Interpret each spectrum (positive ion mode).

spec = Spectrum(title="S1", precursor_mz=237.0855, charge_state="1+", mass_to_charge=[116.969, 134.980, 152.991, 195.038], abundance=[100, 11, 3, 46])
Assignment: Likely calcium adduct ion: CaC8H21O3S+. Confidence 0.93. Retention 56.4 min.

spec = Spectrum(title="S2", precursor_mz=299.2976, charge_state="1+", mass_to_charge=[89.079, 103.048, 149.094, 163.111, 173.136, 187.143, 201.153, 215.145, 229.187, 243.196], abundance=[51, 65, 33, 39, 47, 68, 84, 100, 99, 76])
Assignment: Ion formula C19H39O2+; adduct and structure open. A better scan would help confirm this. Some main peaks are unassigned, so the spectrum may be mixed. Retention 56.8 min.

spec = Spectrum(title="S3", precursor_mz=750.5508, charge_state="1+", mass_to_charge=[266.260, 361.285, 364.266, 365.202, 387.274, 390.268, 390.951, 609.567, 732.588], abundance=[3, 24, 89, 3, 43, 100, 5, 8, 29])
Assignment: Ion formula C43H77NO7P+; adduct and structure open. Likely class: Glycerophospholipids. A better scan would help confirm this. Confidence 0.97. Retention 56.9 min.
Fragment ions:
- m/z 390.268 C23H36NO4+
- m/z 609.567 C42H73O2+

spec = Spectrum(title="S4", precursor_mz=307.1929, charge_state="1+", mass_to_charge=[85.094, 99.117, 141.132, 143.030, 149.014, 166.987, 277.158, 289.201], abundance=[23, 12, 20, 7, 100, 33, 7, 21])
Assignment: Tentative composition C18H27O4+. A better scan would help confirm this. Some main peaks are unassigned, so the spectrum may be mixed. Retention 57.1 min.

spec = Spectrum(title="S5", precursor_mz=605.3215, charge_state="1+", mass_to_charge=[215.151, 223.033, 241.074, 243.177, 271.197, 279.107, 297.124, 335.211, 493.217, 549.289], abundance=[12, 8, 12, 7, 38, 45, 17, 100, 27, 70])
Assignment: Likely Bis (2,4-di-tert-butylphenyl) pentaerythritol diphosphite, CC(C)(C)c1ccc(OP2OCC3(CO2)COP(Oc2ccc(C(C)(C)C)cc2C(C)(C)C)OC3)c(C(C)(C)C)c1 (C33H50O6P2, [M+H]+). Likely class: Benzene and substituted derivatives. A better scan would help confirm this. Confidence 0.73. Retention 57.3 min.
Fragment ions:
- m/z 243.177 C17H23O+
- m/z 549.289 C30H47O5P2+ (C3H4O lost)
Ranked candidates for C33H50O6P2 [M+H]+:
- Bis (2,4-di-tert-butylphenyl) pentaerythritol diphosphite, CC(C)(C)c1ccc(OP2OCC3(CO2)COP(Oc2ccc(C(C)(C)C)cc2C(C)(C)C)OC3)c(C(C)(C)C)c1: 0.73
- other: 0.27

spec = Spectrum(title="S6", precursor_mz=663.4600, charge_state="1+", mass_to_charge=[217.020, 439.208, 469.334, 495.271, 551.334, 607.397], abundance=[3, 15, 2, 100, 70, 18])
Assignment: Likely Tris(2,4-di-tert-butylphenyl)phosphate, CC(C)(C)c1ccc(OP(=O)(Oc2ccc(C(C)(C)C)cc2C(C)(C)C)Oc2ccc(C(C)(C)C)cc2C(C)(C)C)c(C(C)(C)C)c1 (C42H63O4P, [M+H]+). Likely class: Organic phosphoric acids and derivatives. Confidence 0.80. Retention 57.4 min.
Fragment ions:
- m/z 439.208 C26H32O4P+
- m/z 495.271 C30H40O4P+
- m/z 551.334 C34H48O4P+
- m/z 607.397 C38H56O4P+ (C4H8 lost)
Ranked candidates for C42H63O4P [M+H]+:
- Tris(2,4-di-tert-butylphenyl)phosphate, CC(C)(C)c1ccc(OP(=O)(Oc2ccc(C(C)(C)C)cc2C(C)(C)C)Oc2ccc(C(C)(C)C)cc2C(C)(C)C)c(C(C)(C)C)c1: 0.80
- tris(3,5-ditert-butylphenyl) phosphate, CC(C)(C)c1cc(OP(=O)(Oc2cc(C(C)(C)C)cc(C(C)(C)C)c2)Oc2cc(C(C)(C)C)cc(C(C)(C)C)c2)cc(C(C)(C)C)c1: 0.04
- other: 0.16

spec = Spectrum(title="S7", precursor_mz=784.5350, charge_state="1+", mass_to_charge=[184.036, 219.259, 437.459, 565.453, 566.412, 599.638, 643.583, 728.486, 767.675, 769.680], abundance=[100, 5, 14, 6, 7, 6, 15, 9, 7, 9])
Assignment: Tentative composition C48H70N3O6+. This ion alone may not settle the call. Confidence 0.69. Retention 57.5 min.
Fragment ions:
- m/z 184.036 C6H6N3O4+
- m/z 566.412 C38H52N3O+

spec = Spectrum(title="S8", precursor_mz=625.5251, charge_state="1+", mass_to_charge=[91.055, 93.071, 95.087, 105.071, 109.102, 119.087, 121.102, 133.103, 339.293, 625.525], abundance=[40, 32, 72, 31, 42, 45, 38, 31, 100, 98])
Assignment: Ion C41H69O4+, likely [M+H-H2O]+ of C41H70O5; structure open. Likely class: Glycerolipids. A better scan would help confirm this. Confidence 0.87. Retention 57.5 min.
Fragment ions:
- m/z 91.055 C7H7+
- m/z 93.071 C7H9+
- m/z 95.087 C7H11+
- m/z 105.071 C8H9+
- m/z 109.102 C8H13+
- m/z 119.087 C9H11+
- m/z 121.102 C9H13+
- m/z 133.103 C10H13+
- m/z 339.293 C21H39O3+
- m/z 625.525 C41H69O4+ (precursor)

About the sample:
Species: Mus musculus
Mass spectrometer: LTQ Orbitrap Velos
Study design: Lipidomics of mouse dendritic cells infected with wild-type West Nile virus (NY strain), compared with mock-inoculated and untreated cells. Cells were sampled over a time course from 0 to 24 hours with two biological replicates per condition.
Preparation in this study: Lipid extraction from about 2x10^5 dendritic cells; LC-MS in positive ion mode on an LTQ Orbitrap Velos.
Method: lipidomics, positive mode, LTQ Orbitrap Velos
Material: dendritic cells
Treatment: untreated
Time: 0 h
Dataset: Mouse dendritic cell lipidome response to wild-type West Nile virus (WNV-NY)
Tags: omics, proteomics, West Nile virus
